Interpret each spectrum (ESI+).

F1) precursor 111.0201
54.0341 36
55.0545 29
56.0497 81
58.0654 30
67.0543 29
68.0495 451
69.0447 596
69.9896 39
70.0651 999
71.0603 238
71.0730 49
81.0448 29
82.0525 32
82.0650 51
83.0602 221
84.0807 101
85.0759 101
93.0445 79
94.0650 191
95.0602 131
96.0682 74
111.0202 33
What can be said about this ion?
No confident formula. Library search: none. Retention 630 s.

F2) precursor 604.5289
62.0602 246 C2H8NO+
67.0542 23
69.0699 32
81.0698 39
95.0854 46 C7H11+
109.1010 25
306.2786 999 C20H36NO+
307.2830 90
308.2952 26
324.2891 158 C20H38NO2+
604.5324 29 C38H70NO4+ (precursor)
Which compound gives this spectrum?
Ion formula C38H70NO4+; adduct and structure open. A better scan would help confirm this. Retention 620 s.

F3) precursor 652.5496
55.0545 230 C4H7+
57.0701 229 C4H9+
67.0543 610 C5H7+
69.0699 535 C5H9+
71.0855 303 C5H11+
81.0698 919 C6H9+
83.0854 432 C6H11+
93.0698 269 C7H9+
95.0854 887 C7H11+
97.1011 329 C7H13+
99.0803 204 C6H11O+
107.0854 220 C8H11+
109.1011 546 C8H13+
121.1010 341
123.1167 244 C9H15+
133.1010 167 C10H13+
135.1167 242 C10H15+
147.1165 211 C11H15+
337.2730 999 C21H37O3+
339.2885 438 C21H39O3+
355.2836 208 C21H39O4+
617.5126 343 C39H69O5+ (H2O + NH3 lost)
Which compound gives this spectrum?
Tentative composition C39H74NO6+. Retention 634 s.

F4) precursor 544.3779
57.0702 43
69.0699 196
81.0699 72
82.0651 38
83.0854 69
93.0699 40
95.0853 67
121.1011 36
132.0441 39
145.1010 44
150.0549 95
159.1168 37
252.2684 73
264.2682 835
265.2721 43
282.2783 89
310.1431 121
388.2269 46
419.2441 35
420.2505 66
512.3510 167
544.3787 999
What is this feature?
Neutral losses: CH4O to 512.3510. Candidate ion formulas, none certain: C36H50NO3+ (score 0.80, explains 92%). Under C36H50NO3+: fragment formulas: 512.3510 C35H46NO2+, 388.2269 C26H30NO2+, 310.1431 C19H20NO3+, 282.2783 C18H36NO+, 264.2682 C18H34N+, 252.2684 C17H34N+, 159.1168 C12H15+, 150.0549 C8H8NO2+, 145.1010 C11H13+, 132.0441 C8H6NO+, 95.0853 C7H11+, 93.0699 C7H9+, 83.0854 C6H11+, 82.0651 C5H8N+, 81.0699 C6H9+, 69.0699 C5H9+, 57.0702 C4H9+. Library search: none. Retention 623 s.

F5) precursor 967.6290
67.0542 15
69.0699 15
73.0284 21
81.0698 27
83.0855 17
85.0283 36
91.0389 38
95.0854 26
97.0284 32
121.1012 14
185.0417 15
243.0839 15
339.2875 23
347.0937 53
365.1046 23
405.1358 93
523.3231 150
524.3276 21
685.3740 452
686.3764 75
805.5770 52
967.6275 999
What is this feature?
Neutral losses: C6H10O5 to 805.5770. Fragments with one fitting formula: 97.0284 C5H5O2+, 95.0854 C7H11+, 91.0389 C3H7O3+, 85.0283 C4H5O2+, 81.0698 C6H9+. No confident formula. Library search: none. Retention 630 s.

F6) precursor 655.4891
57.0702 20 C4H9+
60.0445 17
69.0699 15
70.0198 15
71.0854 19 C5H11+
81.0698 14
83.0855 15
95.0853 22 C7H11+
190.1222 15
192.1382 22
193.1418 15
264.1223 54
265.1265 38
282.1327 44
283.1365 25
317.2081 413 C18H30NaO3+
318.2120 40
319.2242 18 C18H32NaO3+
339.2886 29 C21H39O3+
373.2345 92 C21H34NaO4+
375.2511 32 C21H36NaO4+
655.4891 999 C39H68NaO6+ (precursor)
Which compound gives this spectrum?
Tentative composition C39H68NaO6+. Retention 623 s.

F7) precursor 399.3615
57.0701 56 C4H9+
69.0698 44 C5H9+
71.0855 52 C5H11+
81.0698 74 C6H9+
83.0492 59 C5H7O+
83.0853 42 C6H11+
95.0854 77 C7H11+
97.0647 829 C6H9O+
97.1010 48 C7H13+
107.0854 36 C8H11+
109.0647 828 C7H9O+
109.1010 72 C8H13+
121.1010 36
123.0803 104 C8H11O+
123.1163 43 C9H15+
145.1015 44 C11H13+
147.1166 37 C11H15+
149.1323 38 C11H17+
159.1164 35 C12H15+
201.1635 55 C15H21+
381.3519 86 C28H45+ (H2O lost)
399.3614 999 C28H47O+ (precursor)
Which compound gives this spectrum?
Tentatively campest-4-en-3-one, CC(C)C(C)CCC(C)C1CCC2C3CCC4=CC(=O)CCC4(C)C3CCC12C (C28H46O, [M+H]+). Retention 629 s.
Candidates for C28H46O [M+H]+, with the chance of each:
- campest-4-en-3-one, CC(C)C(C)CCC(C)C1CCC2C3CCC4=CC(=O)CCC4(C)C3CCC12C (0.69)
- CCC(C)CCCC(C)C1CCC2C3CCC4=CC(=O)CCC4(C)C3CCC12C (0.03)
- none of these (0.28)

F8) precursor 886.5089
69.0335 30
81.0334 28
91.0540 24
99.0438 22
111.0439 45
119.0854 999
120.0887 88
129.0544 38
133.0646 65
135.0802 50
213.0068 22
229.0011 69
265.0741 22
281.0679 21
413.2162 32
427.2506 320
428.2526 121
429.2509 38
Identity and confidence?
Fragments with one fitting formula: 135.0802 C9H11O+, 119.0854 C9H11+. No confident formula. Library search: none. Retention 626 s.

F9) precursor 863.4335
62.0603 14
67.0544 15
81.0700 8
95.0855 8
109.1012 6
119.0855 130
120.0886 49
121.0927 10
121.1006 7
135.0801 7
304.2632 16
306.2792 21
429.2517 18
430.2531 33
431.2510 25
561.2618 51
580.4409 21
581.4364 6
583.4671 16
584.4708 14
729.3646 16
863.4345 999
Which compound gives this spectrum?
Fragments with one fitting formula: 135.0801 C9H11O+, 119.0855 C9H11+, 95.0855 C7H11+, 81.0700 C6H9+, 67.0544 C5H7+, 62.0603 C2H8NO+. No confident formula. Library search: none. Retention 629 s.

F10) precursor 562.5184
67.0542 47 C5H7+
69.0700 32
81.0700 48 C6H9+
83.0854 31
91.0538 22
93.0697 41 C7H9+
94.0651 67 C6H8N+
95.0854 56 C7H11+
107.0854 25
109.1011 40
119.0855 23
121.1012 33
123.1166 20
133.1013 22
250.2520 63 C17H32N+
262.2526 999 C18H32N+
263.2562 114
264.2683 137 C18H34N+
280.2632 156 C18H34NO+
282.2793 27
526.4995 20
544.5090 81 C36H66NO2+ (H2O lost)
Best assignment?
Likely the lipid Cer 36:3;O2 (C36H67NO3, [M+H]+). Retention 629 s.

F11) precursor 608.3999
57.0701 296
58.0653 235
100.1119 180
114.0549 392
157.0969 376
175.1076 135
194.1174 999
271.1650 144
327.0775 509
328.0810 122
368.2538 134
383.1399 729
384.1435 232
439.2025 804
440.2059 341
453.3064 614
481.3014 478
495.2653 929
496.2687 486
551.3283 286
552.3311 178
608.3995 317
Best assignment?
Tentatively CCC(C)C1NC(=O)C2CCCN2C(=O)C(C(C)CC)OC(=O)CCNC(=O)C(C)N(C)C(=O)C(C(C)CC)N(C)C1=O or a related isomer (C31H53N5O7, [M+H]+). Retention 629 s.

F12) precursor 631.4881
57.0700 7 C4H9+
67.0542 16 C5H7+
69.0698 7 C5H9+
71.0854 7 C5H11+
81.0697 9 C6H9+
83.0853 7 C6H11+
95.0852 8 C7H11+
109.1012 9 C8H13+
293.2094 6
313.2733 19 C19H37O3+
319.2233 75 C18H32NaO3+
320.2280 6
375.2498 45 C21H36NaO4+
603.3906 6
631.4883 999 C37H68NaO6+ (precursor)
What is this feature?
Tentative composition C37H68NaO6+. Retention 633 s.

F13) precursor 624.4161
57.0702 117 C4H9+
69.0700 38
81.0698 20
327.0777 121 C18H16O4P+
383.1396 365 C22H24O4P+
384.1452 41
424.4121 49
439.2018 621 C26H32O4P+
440.2054 86
495.2651 999 C30H40O4P+
496.2672 174
551.3284 581 C34H48O4P+ (C4H11N lost)
552.3320 124
607.3897 390 C38H56O4P+ (NH3 lost)
608.3975 83
Which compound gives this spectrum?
Tentative composition C38H59NO4P+. Retention 630 s.
Candidates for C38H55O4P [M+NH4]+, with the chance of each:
- CC(C)(C)c1ccc(OP(=O)(Oc2ccc(C(C)(C)C)cc2C(C)(C)C)Oc2ccc(C(C)(C)C)cc2C(C)(C)C)cc1 (in silico) (0.17)
- none of these (0.83)

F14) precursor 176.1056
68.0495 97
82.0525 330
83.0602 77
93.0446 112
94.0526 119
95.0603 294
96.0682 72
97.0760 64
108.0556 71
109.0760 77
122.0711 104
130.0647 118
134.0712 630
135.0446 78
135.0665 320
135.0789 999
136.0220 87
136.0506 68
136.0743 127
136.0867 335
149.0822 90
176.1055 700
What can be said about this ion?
Neutral losses: C2H6O to 130.0647. Fragments with one fitting formula: 149.0822 C7H9N4+, 136.0867 C7H10N3+, 135.0665 C6H7N4+, 134.0712 C7H8N3+, 130.0647 C9H8N+, 122.0711 C6H8N3+, 109.0760 C6H9N2+, 108.0556 C5H6N3+, 68.0495 C4H6N+. No confident formula. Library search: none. Retention 622 s.

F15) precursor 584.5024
62.0602 547 C2H8NO+
67.0543 40 C5H7+
69.0699 33
81.0698 74 C6H9+
93.0697 23
95.0854 65 C7H11+
98.0599 37
109.1011 41 C8H13+
123.1167 20
135.1168 22
304.2630 409 C20H34NO+
305.2673 50
306.2787 999 C20H36NO+
307.2838 90
322.2732 46 C20H36NO2+
324.2890 161 C20H38NO2+
584.5039 60 C36H67NNaO3+ (precursor)
Annotation?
Tentatively the lipid Cer 36:3;O2 (C36H67NO3, [M+Na]+). This ion alone may not settle the call. Retention 626 s.

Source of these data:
Organism: Alternaria
MS platform: Q Exactive
This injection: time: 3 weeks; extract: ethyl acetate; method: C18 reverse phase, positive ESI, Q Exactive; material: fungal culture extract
Project: Chemical and Genetic Fungal Diversity
